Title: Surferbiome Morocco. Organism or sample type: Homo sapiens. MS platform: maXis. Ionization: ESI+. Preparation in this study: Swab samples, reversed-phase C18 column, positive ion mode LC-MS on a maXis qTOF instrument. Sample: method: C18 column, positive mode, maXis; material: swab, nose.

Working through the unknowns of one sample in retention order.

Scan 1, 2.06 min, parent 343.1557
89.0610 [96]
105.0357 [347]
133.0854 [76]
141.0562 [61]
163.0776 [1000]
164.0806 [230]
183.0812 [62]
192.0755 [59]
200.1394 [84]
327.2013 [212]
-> Tentatively Di(propylene glycol) dibenzoate, CC(COCC(C)OC(=O)c1ccccc1)OC(=O)c1ccccc1 (C20H22O5, [M+H]+). Class: Benzene and substituted derivatives. (p = 0.54).
Assigned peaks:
105.0357 = C7H5O+
141.0562 = C7H9O3+
163.0776 = C10H11O2+
183.0812 = C13H11O+
Structure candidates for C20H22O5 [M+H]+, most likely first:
54% Di(propylene glycol) dibenzoate, CC(COCC(C)OC(=O)c1ccccc1)OC(=O)c1ccccc1
7% 2-(2-benzoyloxypropoxy)propyl benzoate, CC(COC(=O)c1ccccc1)OCC(C)OC(=O)c1ccccc1
6% 3-(3-benzoyloxypropoxy)propyl benzoate, O=C(OCCCOCCCOC(=O)c1ccccc1)c1ccccc1
33% other

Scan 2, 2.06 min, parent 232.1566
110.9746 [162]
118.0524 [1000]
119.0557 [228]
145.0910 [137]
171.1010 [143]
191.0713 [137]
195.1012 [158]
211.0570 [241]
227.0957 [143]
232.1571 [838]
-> Best ion formula, uncertain: C11H22NO4+. This scan alone may not settle the call. Some main peaks are unassigned, so the spectrum may be mixed.

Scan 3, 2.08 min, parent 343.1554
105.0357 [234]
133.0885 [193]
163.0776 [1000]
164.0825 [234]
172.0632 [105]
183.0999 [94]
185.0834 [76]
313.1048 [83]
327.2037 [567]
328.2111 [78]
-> Tentatively Di(propylene glycol) dibenzoate, CC(COCC(C)OC(=O)c1ccccc1)OC(=O)c1ccccc1 or a related isomer (C20H22O5, [M+H]+). (p = 0.57).
Assigned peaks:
105.0357 = C7H5O+
163.0776 = C10H11O2+
185.0834 = C9H13O4+
Structure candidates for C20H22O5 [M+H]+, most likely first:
43% Di(propylene glycol) dibenzoate, CC(COCC(C)OC(=O)c1ccccc1)OC(=O)c1ccccc1
5% 2-(2-benzoyloxypropoxy)propyl benzoate, CC(COC(=O)c1ccccc1)OCC(C)OC(=O)c1ccccc1
52% other

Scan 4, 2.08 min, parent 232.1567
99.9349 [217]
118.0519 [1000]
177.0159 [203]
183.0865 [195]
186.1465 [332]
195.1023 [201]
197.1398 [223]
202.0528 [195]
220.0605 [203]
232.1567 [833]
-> Best ion formula, uncertain: C11H22NO4+. This scan alone may not settle the call. Some main peaks are unassigned, so the spectrum may be mixed.

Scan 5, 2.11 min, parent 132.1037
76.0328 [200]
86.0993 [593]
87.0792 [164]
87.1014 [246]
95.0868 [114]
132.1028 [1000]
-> Best ion formula, uncertain: C6H14NO2+.

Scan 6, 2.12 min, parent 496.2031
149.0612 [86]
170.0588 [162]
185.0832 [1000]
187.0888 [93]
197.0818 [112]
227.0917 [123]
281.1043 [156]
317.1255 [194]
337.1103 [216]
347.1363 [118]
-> Tentatively Kelampayoside A, COc1cc(OC2OC(COC3OCC(O)(CO)C3O)C(O)C(O)C2O)cc(OC)c1OC or a related isomer (C20H30O13, [M+NH4]+). (p = 0.57).
Assigned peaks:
149.0612 = C9H9O2+
185.0832 = C9H13O4+
197.0818 = C10H13O4+
227.0917 = C11H15O5+
317.1255 = C14H21O8+
347.1363 = C15H23O9+
Structure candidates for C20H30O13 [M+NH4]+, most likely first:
13% COc1cc(OC2OC(COC3OCC(O)C(O)C3O)C(O)C(O)C2O)cc(OC)c1OC
6% COc1cc(OC2OC(COC3OC(CO)C(O)C3O)C(O)C(O)C2O)cc(OC)c1OC
5% Kelampayoside A, COc1cc(OC2OC(COC3OCC(O)(CO)C3O)C(O)C(O)C2O)cc(OC)c1OC
76% other

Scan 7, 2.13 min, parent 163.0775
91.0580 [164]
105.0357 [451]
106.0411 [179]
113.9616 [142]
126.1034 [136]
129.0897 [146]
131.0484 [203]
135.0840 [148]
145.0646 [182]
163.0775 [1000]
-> Best ion formula, uncertain: C10H11O2+. May be an in-source fragment.

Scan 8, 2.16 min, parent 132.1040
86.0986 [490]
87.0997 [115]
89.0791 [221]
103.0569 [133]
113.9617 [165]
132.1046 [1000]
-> The ion is C6H14NO2+. This scan alone may not settle the call.

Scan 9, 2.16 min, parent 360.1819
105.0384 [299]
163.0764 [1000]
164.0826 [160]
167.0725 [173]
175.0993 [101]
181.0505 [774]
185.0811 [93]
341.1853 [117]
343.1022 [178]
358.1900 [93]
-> Best ion formula, uncertain: C20H26NO5+. (p = 0.57).
Assigned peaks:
163.0764 = C10H11O2+
167.0725 = C9H11O3+
175.0993 = C8H15O4+
181.0505 = C9H9O4+
185.0811 = C9H13O4+

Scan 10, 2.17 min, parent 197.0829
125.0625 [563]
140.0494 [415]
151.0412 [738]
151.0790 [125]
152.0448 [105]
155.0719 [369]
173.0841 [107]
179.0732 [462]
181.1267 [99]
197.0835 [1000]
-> Likely formula C10H12O4 ([M+H]+, ion C10H13O4+). (p = 0.77).
Assigned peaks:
151.0412 = C8H7O3+
155.0719 = C8H11O3+
179.0732 = C10H11O3+
197.0835 = C10H13O4+ (precursor)

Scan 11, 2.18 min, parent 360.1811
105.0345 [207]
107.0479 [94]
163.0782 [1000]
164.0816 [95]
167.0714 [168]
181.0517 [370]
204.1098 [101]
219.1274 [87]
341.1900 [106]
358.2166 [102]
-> Best ion formula, uncertain: C20H26NO5+. This scan alone may not settle the call. (p = 0.82).
Assigned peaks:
105.0345 = C7H5O+
163.0782 = C10H11O2+
167.0714 = C9H11O3+
181.0517 = C9H9O4+

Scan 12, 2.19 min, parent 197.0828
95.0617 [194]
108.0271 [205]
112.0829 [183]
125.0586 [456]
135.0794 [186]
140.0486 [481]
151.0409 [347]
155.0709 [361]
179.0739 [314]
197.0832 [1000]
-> The ion is C10H13O4+.

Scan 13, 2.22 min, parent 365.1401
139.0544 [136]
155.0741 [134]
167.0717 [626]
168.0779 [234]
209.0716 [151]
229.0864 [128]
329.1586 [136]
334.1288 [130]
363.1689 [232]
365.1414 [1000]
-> Best ion formula, uncertain: C20H22NaO5+. Another ion of the same compound would help confirm this.

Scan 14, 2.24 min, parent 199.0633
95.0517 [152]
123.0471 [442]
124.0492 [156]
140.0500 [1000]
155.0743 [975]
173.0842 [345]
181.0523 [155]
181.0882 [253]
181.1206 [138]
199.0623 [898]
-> The ion is C9H11O5+. This scan alone may not settle the call. Some main peaks are unassigned, so the spectrum may be mixed.

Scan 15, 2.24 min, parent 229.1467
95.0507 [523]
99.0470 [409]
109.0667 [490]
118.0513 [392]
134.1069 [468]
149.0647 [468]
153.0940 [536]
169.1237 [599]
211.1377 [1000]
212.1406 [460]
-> The ion is C12H21O4+. This scan alone may not settle the call. Some main peaks are unassigned, so the spectrum may be mixed.

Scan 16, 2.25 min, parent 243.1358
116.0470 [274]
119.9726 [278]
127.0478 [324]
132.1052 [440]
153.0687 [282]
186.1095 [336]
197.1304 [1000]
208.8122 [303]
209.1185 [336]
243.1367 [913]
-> Best ion formula, uncertain: C11H19N2O4+.

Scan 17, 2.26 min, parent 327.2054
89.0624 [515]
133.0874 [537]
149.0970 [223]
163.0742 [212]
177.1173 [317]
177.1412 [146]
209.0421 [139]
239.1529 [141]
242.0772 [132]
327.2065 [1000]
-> Best ion formula, uncertain: C14H31O8+. This scan alone may not settle the call.

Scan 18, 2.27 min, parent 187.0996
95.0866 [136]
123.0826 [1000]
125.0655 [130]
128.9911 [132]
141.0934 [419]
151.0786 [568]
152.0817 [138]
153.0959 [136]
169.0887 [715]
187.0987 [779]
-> Likely formula C9H14O4 ([M+H]+, ion C9H15O4+). This scan alone may not settle the call. (p = 0.83).
Assigned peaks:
95.0866 = C7H11+
123.0826 = C8H11O+
141.0934 = C8H13O2+
169.0887 = C9H13O3+
187.0987 = C9H15O4+ (precursor)

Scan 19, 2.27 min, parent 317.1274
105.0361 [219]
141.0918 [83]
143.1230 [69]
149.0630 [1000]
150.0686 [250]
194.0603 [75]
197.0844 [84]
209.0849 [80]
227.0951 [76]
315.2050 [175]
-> The ion is C14H21O8+. This scan alone may not settle the call. Some main peaks are unassigned, so the spectrum may be mixed.

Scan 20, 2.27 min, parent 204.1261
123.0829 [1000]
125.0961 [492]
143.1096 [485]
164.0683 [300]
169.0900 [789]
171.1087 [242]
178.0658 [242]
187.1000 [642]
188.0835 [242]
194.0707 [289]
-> The ion is C9H18NO4+. This scan alone may not settle the call. Some main peaks are unassigned, so the spectrum may be mixed.

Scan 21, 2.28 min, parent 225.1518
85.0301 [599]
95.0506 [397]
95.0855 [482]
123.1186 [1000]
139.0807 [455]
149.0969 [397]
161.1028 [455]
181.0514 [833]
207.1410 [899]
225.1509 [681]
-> Best ion formula, uncertain: C13H21O3+.

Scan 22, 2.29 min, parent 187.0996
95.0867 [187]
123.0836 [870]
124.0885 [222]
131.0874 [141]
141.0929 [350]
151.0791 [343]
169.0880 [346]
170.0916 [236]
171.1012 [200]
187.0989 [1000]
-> Mass differences fit H2O to 169.0880, 2 H2O to 151.0791, CH2O2 to 141.0929, CH2O2 + H2O to 123.0836. Low-mass fragments fit 95.0867 C7H11+. No confident formula. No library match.

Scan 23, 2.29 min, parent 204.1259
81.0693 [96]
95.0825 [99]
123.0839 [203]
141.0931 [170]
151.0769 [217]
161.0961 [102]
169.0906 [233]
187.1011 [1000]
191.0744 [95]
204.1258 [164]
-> The ion is C9H18NO4+. This scan alone may not settle the call.

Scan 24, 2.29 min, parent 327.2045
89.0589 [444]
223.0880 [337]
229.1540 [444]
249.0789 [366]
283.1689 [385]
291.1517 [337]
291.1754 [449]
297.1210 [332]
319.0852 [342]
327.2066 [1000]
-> Best ion formula, uncertain: C14H31O8+. This scan alone may not settle the call. Some main peaks are unassigned, so the spectrum may be mixed.

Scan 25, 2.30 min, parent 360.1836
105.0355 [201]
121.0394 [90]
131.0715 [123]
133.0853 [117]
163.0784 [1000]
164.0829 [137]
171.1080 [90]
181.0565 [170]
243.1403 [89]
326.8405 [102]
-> Best ion formula, uncertain: C20H26NO5+. (p = 0.81).
Assigned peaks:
105.0355 = C7H5O+
131.0715 = C6H11O3+
163.0784 = C10H11O2+
243.1403 = C16H19O2+

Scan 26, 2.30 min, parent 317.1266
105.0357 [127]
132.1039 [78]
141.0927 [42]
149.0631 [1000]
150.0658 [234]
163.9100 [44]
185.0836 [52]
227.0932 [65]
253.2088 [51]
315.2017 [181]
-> Best ion formula, uncertain: C14H21O8+. This scan alone may not settle the call. Some main peaks are unassigned, so the spectrum may be mixed.

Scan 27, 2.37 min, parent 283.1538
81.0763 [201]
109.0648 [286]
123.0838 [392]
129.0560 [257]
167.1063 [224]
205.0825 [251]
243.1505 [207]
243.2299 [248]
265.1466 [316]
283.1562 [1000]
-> Best ion formula, uncertain: C15H23O5+. This scan alone may not settle the call. Some main peaks are unassigned, so the spectrum may be mixed.

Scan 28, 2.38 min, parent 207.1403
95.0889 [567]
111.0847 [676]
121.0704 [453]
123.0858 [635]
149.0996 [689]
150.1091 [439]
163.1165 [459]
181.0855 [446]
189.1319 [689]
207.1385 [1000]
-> Best ion formula, uncertain: C13H19O2+. This scan alone may not settle the call. Some main peaks are unassigned, so the spectrum may be mixed.

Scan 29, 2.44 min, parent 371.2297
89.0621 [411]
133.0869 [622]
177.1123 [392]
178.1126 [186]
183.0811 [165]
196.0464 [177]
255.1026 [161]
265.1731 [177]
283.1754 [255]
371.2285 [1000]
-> Best ion formula, uncertain: C16H35O9+.

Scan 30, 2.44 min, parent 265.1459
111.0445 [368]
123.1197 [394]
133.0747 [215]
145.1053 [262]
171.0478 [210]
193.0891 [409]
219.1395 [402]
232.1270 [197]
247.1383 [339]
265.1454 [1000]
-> The ion is C15H21O4+.
